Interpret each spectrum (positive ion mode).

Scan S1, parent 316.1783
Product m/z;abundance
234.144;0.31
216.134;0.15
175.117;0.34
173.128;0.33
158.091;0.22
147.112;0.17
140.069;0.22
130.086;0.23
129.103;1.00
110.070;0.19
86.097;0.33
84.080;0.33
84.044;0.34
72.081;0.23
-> Fragments with one fitting formula: 147.112 C6H15N2O2+, 130.086 C6H12NO2+, 129.103 C6H13N2O+, 86.097 C5H12N+, 84.080 C5H10N+, 84.044 C4H6NO+, 72.081 C4H10N+. No confident formula. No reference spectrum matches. It comes off at 171 s.

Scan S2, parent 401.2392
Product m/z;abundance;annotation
188.111;0.13;
187.142;0.52;
187.106;1.00;C8H15N2O3+
175.117;0.08;
173.128;0.08;C8H17N2O2+
143.118;0.25;C7H15N2O+
136.076;0.25;C8H10NO+
130.085;0.10;
116.070;0.16;C5H10NO2+
86.095;0.14;
84.081;0.09;C5H10N+
74.060;0.09;C3H8NO+
72.082;0.11;
70.066;0.29;
-> Likely formula C18H32N4O6 ([M+H]+, ion C18H33N4O6+). (p = 0.89). It comes off at 192 s.

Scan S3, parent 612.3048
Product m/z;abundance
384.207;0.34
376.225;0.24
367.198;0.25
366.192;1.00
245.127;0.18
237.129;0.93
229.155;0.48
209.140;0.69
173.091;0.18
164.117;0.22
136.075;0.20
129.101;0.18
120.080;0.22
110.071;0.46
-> Fragments with one fitting formula: 173.091 C7H13N2O3+, 164.117 C9H14N3+, 120.080 C8H10N+. No confident formula. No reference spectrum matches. It comes off at 231 s.

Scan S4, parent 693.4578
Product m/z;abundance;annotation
693.453;1.00;precursor
691.376;0.07;
505.353;0.18;C30H49O6+
437.218;0.06;
331.303;0.08;
330.247;0.05;
211.096;0.10;C11H15O4+
179.068;0.09;C8H12NaO3+
-> Ion formula probably C37H66NaO10+. It comes off at 554 s.

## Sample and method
Organism or sample type: Acinonyx jubatus
Instrument: maXis
Study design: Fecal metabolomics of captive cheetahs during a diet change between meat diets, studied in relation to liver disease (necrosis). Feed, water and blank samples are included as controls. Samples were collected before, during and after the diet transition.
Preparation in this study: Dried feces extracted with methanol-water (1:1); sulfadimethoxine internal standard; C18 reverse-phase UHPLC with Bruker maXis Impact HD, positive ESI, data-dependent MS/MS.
Treatment: diet change to new meat diet
Method: C18 positive ESI maXis
Health: healthy
Time: Pre-transition
Material: feces
Dataset: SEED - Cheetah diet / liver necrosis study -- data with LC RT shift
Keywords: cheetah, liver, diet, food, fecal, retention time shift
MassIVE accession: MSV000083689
